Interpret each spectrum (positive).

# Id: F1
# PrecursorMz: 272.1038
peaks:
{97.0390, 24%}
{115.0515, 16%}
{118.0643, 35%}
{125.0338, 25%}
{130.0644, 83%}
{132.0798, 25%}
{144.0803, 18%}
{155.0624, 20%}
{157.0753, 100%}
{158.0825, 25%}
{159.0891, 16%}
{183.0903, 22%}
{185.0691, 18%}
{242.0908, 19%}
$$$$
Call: Fragments with one fitting formula: 157.0753 C10H9N2+, 144.0803 C10H10N+, 130.0644 C9H8N+, 125.0338 C5H5N2O2+, 118.0643 C8H8N+, 97.0390 C4H5N2O+. Often a marker: 130.0644 (indole methylene); isomers are possible. No formula scored well. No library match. Observed at 154 s.

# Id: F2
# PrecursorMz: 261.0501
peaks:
{123.0784, 4%}
{159.0533, 3%}
{172.0390, 5%} <C10H6NO2+>
{186.0429, 34%} <C10H6N2O2+•>
{187.0484, 9%}
{197.0381, 6%}
{213.0329, 4%}
{214.0401, 4%}
{215.0458, 4%}
{218.0342, 7%}
{225.0290, 55%}
{226.0340, 8%}
{243.0401, 100%} <C12H7N2O4+>
{244.0421, 17%}
$$$$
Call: Ion formula probably C12H9N2O5+. Observed at 163 s.

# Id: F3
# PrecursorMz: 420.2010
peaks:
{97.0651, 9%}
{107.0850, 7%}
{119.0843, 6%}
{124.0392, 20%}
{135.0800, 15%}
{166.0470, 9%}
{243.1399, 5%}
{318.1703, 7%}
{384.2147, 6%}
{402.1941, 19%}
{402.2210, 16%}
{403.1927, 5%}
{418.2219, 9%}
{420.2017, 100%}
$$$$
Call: Fragments with one fitting formula: 135.0800 C9H11O+, 124.0392 C6H6NO2+, 107.0850 C8H11+, 97.0651 C6H9O+. No formula scored well. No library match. Observed at 167 s.

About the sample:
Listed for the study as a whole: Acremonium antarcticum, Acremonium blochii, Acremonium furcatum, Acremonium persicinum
Acquired on: impact HD
Preparation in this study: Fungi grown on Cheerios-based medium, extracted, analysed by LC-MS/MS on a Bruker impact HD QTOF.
Method: LC-MS/MS, Bruker impact HD
Medium: Cheerios-based medium
Dataset: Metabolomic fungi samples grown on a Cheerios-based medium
